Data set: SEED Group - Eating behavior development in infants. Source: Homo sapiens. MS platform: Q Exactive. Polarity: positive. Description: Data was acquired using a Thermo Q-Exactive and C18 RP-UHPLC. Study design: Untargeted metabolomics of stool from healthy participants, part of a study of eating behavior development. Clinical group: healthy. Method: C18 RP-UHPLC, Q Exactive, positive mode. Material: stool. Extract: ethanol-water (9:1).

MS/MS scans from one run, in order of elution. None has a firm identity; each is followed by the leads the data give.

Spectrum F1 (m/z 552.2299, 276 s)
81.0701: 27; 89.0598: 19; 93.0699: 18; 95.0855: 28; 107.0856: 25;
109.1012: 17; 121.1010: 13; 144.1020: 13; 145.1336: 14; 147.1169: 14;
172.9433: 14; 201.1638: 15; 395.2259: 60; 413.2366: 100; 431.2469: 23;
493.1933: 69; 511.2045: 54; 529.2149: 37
Low-mass fragments fit 147.1169 C11H15+, 145.1336 C7H17N2O+, 144.1020 C7H14NO2+, 121.1010 C9H13+, 109.1012 C8H13+, 107.0856 C8H11+, 95.0855 C7H11+, 93.0699 C7H9+, 89.0598 C4H9O2+, 81.0701 C6H9+. Possible markers: 89.0598 (polyethylene glycol unit). Formula: undetermined. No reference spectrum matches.

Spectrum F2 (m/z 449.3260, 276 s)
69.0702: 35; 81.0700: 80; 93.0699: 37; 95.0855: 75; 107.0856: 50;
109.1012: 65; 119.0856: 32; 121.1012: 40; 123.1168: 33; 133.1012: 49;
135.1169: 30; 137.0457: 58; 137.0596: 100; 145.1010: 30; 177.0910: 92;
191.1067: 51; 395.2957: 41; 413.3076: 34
Best ion formula, uncertain: C27H45O5+. (p = 0.74).
Peaks: 69.0702: C5H9+; 81.0700: C6H9+; 93.0699: C7H9+; 95.0855: C7H11+; 107.0856: C8H11+; 109.1012: C8H13+; 119.0856: C9H11+; 121.1012: C9H13+; 123.1168: C9H15+; 133.1012: C10H13+; 135.1169: C10H15+; 137.0596: C8H9O2+; 145.1010: C11H13+; 177.0910: C11H13O2+; 191.1067: C12H15O2+; 395.2957: C27H39O2+ loss of 3 H2O
Chance of each structure for C27H44O5 [M+H]+: Digitogenin, CC1CCC2(OC1)OC1C(O)C3C4CCC5CC(O)C(O)CC5(C)C4CCC3(C)C1C2C 0.14; not listed 0.86

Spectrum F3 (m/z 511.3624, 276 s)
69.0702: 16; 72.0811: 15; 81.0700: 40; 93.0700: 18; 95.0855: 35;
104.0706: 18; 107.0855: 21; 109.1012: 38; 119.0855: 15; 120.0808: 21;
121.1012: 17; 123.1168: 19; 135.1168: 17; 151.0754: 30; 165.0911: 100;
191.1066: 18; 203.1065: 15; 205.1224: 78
Low-mass fragments fit 135.1168 C10H15+, 123.1168 C9H15+, 121.1012 C9H13+, 120.0808 C8H10N+, 119.0855 C9H11+, 109.1012 C8H13+, 107.0855 C8H11+, 104.0706 C4H10NO2+, 95.0855 C7H11+, 93.0700 C7H9+, 81.0700 C6H9+, 72.0811 C4H10N+, 69.0702 C5H9+. Possible markers: 120.0808 (phenylalanine immonium). Formula: undetermined. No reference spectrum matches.

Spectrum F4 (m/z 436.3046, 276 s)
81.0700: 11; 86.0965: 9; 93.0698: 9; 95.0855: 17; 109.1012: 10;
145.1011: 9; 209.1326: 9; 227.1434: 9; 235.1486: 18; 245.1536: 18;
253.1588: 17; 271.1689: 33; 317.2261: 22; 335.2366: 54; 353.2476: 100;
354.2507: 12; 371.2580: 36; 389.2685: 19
Low-mass fragments fit 145.1011 C11H13+, 109.1012 C8H13+, 95.0855 C7H11+, 93.0698 C7H9+, 86.0965 C5H12N+, 81.0700 C6H9+. Tentative formulas, best first: C25H42NO5+ 0.46. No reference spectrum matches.

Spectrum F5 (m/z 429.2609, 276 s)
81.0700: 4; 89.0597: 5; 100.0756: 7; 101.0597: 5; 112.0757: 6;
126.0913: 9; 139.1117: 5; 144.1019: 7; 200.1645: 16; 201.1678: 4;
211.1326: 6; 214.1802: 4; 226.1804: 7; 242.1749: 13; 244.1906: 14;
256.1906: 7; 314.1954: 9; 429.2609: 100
Low-mass fragments fit 144.1019 C7H14NO2+, 139.1117 C9H15O+, 126.0913 C7H12NO+, 112.0757 C6H10NO+, 101.0597 C5H9O2+, 100.0756 C5H10NO+, 89.0597 C4H9O2+, 81.0700 C6H9+. Possible markers: 89.0597 (polyethylene glycol unit). Formula: undetermined. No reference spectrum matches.

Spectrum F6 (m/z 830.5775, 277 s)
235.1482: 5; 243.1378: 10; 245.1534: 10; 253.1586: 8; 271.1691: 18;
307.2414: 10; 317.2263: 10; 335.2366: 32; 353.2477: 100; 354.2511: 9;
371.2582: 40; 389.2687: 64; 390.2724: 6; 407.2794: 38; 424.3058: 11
[2M+NH4]+ of C24H38O5; a weak lead is CC(CCC(=O)O)C1CCC2C3C(=O)C(O)C4CC(O)CCC4(C)C3CCC12C or something close to it. This ion alone may not settle the call. (p = 0.64).
Peaks: 235.1482: C18H19+; 243.1378: C16H19O2+; 245.1534: C16H21O2+; 253.1586: C18H21O+; 271.1691: C18H23O2+; 307.2414: C23H31+; 317.2263: C24H29+; 335.2366: C24H31O+; 353.2477: C24H33O2+; 371.2582: C24H35O3+; 389.2687: C24H37O4+; 407.2794: C24H39O5+; 424.3058: C24H42NO5+

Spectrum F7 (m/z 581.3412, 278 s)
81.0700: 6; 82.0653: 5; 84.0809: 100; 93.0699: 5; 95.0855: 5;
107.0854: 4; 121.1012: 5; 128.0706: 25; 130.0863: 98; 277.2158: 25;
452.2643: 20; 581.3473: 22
Low-mass fragments fit 130.0863 C6H12NO2+, 128.0706 C6H10NO2+, 95.0855 C7H11+, 84.0809 C5H10N+, 82.0653 C5H8N+, 81.0700 C6H9+. Possible markers: 84.0809 (lysine or pipecolate immonium). Tentative formulas, best first: C30H49N2O9+ 0.15. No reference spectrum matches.

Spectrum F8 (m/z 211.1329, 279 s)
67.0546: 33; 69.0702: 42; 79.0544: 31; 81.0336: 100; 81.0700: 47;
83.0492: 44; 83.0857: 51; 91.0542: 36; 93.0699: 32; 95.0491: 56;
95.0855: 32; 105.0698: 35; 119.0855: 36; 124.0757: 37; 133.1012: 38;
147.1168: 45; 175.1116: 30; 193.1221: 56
Precursor loses H2O to 193.1221, 2 H2O to 175.1116, CH2O2 + H2O to 147.1168. Low-mass fragments fit 147.1168 C11H15+, 133.1012 C10H13+, 119.0855 C9H11+, 105.0698 C8H9+, 95.0855 C7H11+, 95.0491 C6H7O+, 93.0699 C7H9+, 91.0542 C7H7+, 83.0857 C6H11+, 83.0492 C5H7O+, 81.0700 C6H9+, 81.0336 C5H5O+, 79.0544 C6H7+, 69.0702 C5H9+, 67.0546 C5H7+. Possible markers: 91.0542 (benzyl or tropylium). Formula: undetermined. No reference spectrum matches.

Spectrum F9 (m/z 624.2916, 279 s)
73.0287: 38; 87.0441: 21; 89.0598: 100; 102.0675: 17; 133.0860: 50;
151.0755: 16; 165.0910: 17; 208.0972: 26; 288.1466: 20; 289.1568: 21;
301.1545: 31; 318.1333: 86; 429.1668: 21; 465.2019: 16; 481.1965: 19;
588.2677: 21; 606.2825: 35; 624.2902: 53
Precursor loses H2O to 606.2825. Low-mass fragments fit 133.0860 C6H13O3+, 89.0598 C4H9O2+, 87.0441 C4H7O2+, 73.0287 C3H5O2+. Possible markers: 133.0860 (polyethylene glycol unit), 89.0598 (polyethylene glycol unit). Tentative formulas, best first: C33H42N3O9+ 0.15. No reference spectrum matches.

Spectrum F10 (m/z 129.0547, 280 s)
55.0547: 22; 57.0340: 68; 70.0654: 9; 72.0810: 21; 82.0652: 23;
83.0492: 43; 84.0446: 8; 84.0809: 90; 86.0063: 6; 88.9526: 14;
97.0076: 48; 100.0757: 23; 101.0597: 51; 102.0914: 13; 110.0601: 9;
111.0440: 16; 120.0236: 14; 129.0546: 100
Precursor loses H2O to 111.0440, CO to 101.0597, CH2O2 to 83.0492, C2H2O3 to 55.0547. Low-mass fragments fit 111.0440 C6H7O2+, 101.0597 C5H9O2+, 84.0446 C4H6NO+, 83.0492 C5H7O+, 57.0340 C3H5O+, 55.0547 C4H7+. Formula: undetermined. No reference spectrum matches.

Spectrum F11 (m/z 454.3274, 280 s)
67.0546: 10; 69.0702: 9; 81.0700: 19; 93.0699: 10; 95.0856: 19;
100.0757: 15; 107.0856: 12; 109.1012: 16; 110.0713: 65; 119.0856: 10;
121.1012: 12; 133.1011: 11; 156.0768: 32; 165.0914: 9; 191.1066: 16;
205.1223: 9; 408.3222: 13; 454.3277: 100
Best ion formula, uncertain: C27H45NNaO3+. This ion alone may not settle the call. (p = 0.61).
Peaks: 67.0546: C5H7+; 69.0702: C5H9+; 81.0700: C6H9+; 93.0699: C7H9+; 95.0856: C7H11+; 100.0757: C5H10NO+; 107.0856: C8H11+; 109.1012: C8H13+; 119.0856: C9H11+; 121.1012: C9H13+; 133.1011: C10H13+; 165.0914: C10H13O2+; 191.1066: C12H15O2+; 205.1223: C13H17O2+; 408.3222: C26H43NNaO+ loss of CH2O2; 454.3277: C27H45NNaO3+ (precursor)

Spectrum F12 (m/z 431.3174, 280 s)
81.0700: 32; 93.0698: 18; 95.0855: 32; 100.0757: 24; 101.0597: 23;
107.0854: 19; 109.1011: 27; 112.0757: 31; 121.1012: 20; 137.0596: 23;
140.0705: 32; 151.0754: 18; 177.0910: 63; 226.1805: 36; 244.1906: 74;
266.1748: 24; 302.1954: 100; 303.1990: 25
Low-mass fragments fit 140.0705 C7H10NO2+, 121.1012 C9H13+, 112.0757 C6H10NO+, 109.1011 C8H13+, 107.0854 C8H11+, 101.0597 C5H9O2+, 100.0757 C5H10NO+, 95.0855 C7H11+, 93.0698 C7H9+, 81.0700 C6H9+. Formula: undetermined. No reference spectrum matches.

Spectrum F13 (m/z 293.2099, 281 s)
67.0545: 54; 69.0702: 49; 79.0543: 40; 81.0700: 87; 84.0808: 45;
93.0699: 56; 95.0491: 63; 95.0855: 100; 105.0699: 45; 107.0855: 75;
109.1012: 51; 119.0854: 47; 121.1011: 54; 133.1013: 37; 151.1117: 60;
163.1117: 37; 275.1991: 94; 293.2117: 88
Precursor loses H2O to 275.1991. Low-mass fragments fit 163.1117 C11H15O+, 151.1117 C10H15O+, 133.1013 C10H13+, 121.1011 C9H13+, 119.0854 C9H11+, 109.1012 C8H13+, 107.0855 C8H11+, 105.0699 C8H9+, 95.0855 C7H11+, 95.0491 C6H7O+, 93.0699 C7H9+, 84.0808 C5H10N+, 81.0700 C6H9+, 79.0543 C6H7+, 69.0702 C5H9+, 67.0545 C5H7+. Possible markers: 84.0808 (lysine or pipecolate immonium). Formula: undetermined. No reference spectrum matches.

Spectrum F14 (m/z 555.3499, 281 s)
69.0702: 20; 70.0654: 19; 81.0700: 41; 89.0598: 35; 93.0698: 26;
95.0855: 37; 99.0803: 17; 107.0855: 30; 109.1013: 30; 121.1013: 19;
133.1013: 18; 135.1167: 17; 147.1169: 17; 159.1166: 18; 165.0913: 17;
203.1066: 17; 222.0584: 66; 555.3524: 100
Low-mass fragments fit 159.1166 C12H15+, 147.1169 C11H15+, 135.1167 C10H15+, 133.1013 C10H13+, 121.1013 C9H13+, 109.1013 C8H13+, 107.0855 C8H11+, 95.0855 C7H11+, 93.0698 C7H9+, 89.0598 C4H9O2+, 81.0700 C6H9+, 70.0654 C4H8N+, 69.0702 C5H9+. Possible markers: 89.0598 (polyethylene glycol unit), 70.0654 (proline immonium). Formula: undetermined. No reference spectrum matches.

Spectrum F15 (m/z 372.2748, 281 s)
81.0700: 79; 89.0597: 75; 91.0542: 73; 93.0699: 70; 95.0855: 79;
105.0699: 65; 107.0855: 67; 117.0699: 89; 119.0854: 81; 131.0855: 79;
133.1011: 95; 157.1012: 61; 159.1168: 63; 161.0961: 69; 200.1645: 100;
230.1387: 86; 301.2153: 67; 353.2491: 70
Best ion formula, uncertain: C20H38NO5+. (p = 0.72).
Peaks: 81.0700: C6H9+; 91.0542: C7H7+; 93.0699: C7H9+; 95.0855: C7H11+; 105.0699: C8H9+; 107.0855: C8H11+; 117.0699: C9H9+; 119.0854: C9H11+; 131.0855: C10H11+; 133.1011: C10H13+; 157.1012: C12H13+; 159.1168: C12H15+; 161.0961: C11H13O+; 200.1645: C11H22NO2+; 230.1387: C11H20NO4+; 301.2153: C20H29O2+ loss of H9NO3

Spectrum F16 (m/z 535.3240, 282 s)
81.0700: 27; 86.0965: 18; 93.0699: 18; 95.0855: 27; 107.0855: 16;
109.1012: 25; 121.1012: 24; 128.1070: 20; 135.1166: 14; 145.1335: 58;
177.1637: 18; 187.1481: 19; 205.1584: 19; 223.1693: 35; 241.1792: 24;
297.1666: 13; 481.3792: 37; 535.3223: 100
Low-mass fragments fit 145.1335 C7H17N2O+, 135.1166 C10H15+, 128.1070 C7H14NO+, 121.1012 C9H13+, 109.1012 C8H13+, 107.0855 C8H11+, 95.0855 C7H11+, 93.0699 C7H9+, 86.0965 C5H12N+, 81.0700 C6H9+. Possible markers: 86.0965 (leucine or isoleucine immonium). Formula: undetermined. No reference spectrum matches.

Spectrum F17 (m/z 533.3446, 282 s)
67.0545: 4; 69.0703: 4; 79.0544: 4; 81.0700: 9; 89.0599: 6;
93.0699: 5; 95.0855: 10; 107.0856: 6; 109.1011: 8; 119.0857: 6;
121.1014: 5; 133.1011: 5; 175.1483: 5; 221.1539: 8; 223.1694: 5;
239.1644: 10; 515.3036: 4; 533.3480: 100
Low-mass fragments fit 133.1011 C10H13+, 121.1014 C9H13+, 119.0857 C9H11+, 109.1011 C8H13+, 107.0856 C8H11+, 95.0855 C7H11+, 93.0699 C7H9+, 89.0599 C4H9O2+, 81.0700 C6H9+, 79.0544 C6H7+, 69.0703 C5H9+, 67.0545 C5H7+. Possible markers: 89.0599 (polyethylene glycol unit). Formula: undetermined. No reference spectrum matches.

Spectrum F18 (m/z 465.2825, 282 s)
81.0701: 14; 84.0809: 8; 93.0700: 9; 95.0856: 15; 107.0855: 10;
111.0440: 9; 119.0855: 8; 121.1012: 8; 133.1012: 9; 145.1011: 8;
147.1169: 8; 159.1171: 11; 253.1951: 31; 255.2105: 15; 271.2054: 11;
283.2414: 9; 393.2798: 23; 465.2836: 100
Low-mass fragments fit 159.1171 C12H15+, 147.1169 C11H15+, 145.1011 C11H13+, 133.1012 C10H13+, 121.1012 C9H13+, 119.0855 C9H11+, 111.0440 C6H7O2+, 107.0855 C8H11+, 95.0856 C7H11+, 93.0700 C7H9+, 84.0809 C5H10N+, 81.0701 C6H9+. Possible markers: 84.0809 (lysine or pipecolate immonium). Formula: undetermined. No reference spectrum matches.

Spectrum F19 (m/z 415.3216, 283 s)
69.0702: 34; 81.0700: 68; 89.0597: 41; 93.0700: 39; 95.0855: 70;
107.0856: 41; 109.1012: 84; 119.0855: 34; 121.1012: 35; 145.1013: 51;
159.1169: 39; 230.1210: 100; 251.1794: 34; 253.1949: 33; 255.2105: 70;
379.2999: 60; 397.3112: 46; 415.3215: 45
The ion is C27H43O3+. Likely class: Steroids and steroid derivatives. (p = 1.00).
Peaks: 69.0702: C5H9+; 81.0700: C6H9+; 93.0700: C7H9+; 95.0855: C7H11+; 107.0856: C8H11+; 109.1012: C8H13+; 119.0855: C9H11+; 121.1012: C9H13+; 145.1013: C11H13+; 159.1169: C12H15+; 253.1949: C19H25+; 255.2105: C19H27+; 379.2999: C27H39O+ loss of 2 H2O; 397.3112: C27H41O2+ loss of H2O; 415.3215: C27H43O3+ (precursor)

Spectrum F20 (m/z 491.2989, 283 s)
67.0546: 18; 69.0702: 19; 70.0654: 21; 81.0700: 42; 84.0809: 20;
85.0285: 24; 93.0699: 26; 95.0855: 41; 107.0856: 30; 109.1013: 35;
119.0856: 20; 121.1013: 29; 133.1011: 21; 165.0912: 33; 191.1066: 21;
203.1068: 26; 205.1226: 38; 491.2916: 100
Low-mass fragments fit 133.1011 C10H13+, 121.1013 C9H13+, 119.0856 C9H11+, 109.1013 C8H13+, 107.0856 C8H11+, 95.0855 C7H11+, 93.0699 C7H9+, 85.0285 C4H5O2+, 84.0809 C5H10N+, 81.0700 C6H9+, 70.0654 C4H8N+, 69.0702 C5H9+, 67.0546 C5H7+. Possible markers: 84.0809 (lysine or pipecolate immonium), 70.0654 (proline immonium). Formula: undetermined. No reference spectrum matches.

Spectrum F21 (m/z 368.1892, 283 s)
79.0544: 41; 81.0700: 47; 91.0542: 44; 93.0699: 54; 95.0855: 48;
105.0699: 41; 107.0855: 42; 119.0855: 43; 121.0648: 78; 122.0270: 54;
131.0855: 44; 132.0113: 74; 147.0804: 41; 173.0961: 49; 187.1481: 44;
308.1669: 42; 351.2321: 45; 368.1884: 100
Likely formula C19H29NO4S ([M+H]+, ion C19H30NO4S+). (p = 0.76).
Peaks: 79.0544: C6H7+; 81.0700: C6H9+; 91.0542: C7H7+; 93.0699: C7H9+; 95.0855: C7H11+; 105.0699: C8H9+; 107.0855: C8H11+; 119.0855: C9H11+; 121.0648: C8H9O+; 122.0270: C3H8NO2S+; 131.0855: C10H11+; 132.0113: C4H6NO2S+; 147.0804: C10H11O+; 173.0961: C12H13O+; 187.1481: C14H19+; 308.1669: C17H26NO2S+ loss of C2H4O2; 368.1884: C19H30NO4S+ (precursor)

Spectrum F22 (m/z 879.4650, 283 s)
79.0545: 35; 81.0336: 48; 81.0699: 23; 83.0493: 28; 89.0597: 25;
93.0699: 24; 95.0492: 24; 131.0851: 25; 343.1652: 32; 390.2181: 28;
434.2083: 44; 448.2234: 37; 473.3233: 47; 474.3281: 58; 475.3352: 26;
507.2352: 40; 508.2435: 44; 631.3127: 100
Low-mass fragments fit 131.0851 C10H11+, 95.0492 C6H7O+, 93.0699 C7H9+, 89.0597 C4H9O2+, 83.0493 C5H7O+, 81.0699 C6H9+, 81.0336 C5H5O+, 79.0545 C6H7+. Possible markers: 89.0597 (polyethylene glycol unit). Formula: undetermined. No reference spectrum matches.

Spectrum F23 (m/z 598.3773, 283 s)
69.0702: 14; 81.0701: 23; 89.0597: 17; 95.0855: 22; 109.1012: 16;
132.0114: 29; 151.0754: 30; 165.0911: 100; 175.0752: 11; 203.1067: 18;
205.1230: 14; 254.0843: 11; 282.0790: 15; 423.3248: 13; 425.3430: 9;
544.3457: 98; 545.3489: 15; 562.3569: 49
Precursor loses 2 H2O to 562.3569, 3 H2O to 544.3457. Low-mass fragments fit 109.1012 C8H13+, 95.0855 C7H11+, 89.0597 C4H9O2+, 81.0701 C6H9+, 69.0702 C5H9+. Possible markers: 89.0597 (polyethylene glycol unit). Tentative formulas, best first: C32H56NO7S+ 0.10. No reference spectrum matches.

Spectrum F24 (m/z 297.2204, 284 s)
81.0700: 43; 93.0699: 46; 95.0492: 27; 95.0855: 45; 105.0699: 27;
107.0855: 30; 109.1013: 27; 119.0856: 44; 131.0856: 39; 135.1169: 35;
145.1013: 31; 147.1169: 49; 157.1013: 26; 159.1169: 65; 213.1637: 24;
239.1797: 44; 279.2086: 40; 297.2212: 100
Low-mass fragments fit 159.1169 C12H15+, 157.1013 C12H13+, 147.1169 C11H15+, 145.1013 C11H13+, 135.1169 C10H15+, 131.0856 C10H11+, 119.0856 C9H11+, 109.1013 C8H13+, 107.0855 C8H11+, 105.0699 C8H9+, 95.0855 C7H11+, 95.0492 C6H7O+, 93.0699 C7H9+, 81.0700 C6H9+. Formula: undetermined. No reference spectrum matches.

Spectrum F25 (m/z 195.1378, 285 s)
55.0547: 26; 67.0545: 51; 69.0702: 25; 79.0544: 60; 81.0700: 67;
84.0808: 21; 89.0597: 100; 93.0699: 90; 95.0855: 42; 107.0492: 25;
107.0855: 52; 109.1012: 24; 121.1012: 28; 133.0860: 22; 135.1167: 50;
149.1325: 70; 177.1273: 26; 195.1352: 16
Precursor loses H2O to 177.1273, CH2O2 to 149.1325, C2H4O2 to 135.1167. Low-mass fragments fit 149.1325 C11H17+, 135.1167 C10H15+, 121.1012 C9H13+, 109.1012 C8H13+, 107.0855 C8H11+, 107.0492 C7H7O+, 95.0855 C7H11+, 93.0699 C7H9+, 89.0597 C4H9O2+, 81.0700 C6H9+, 79.0544 C6H7+, 69.0702 C5H9+, 67.0545 C5H7+, 55.0547 C4H7+. Possible markers: 89.0597 (polyethylene glycol unit). Formula: undetermined. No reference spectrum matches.
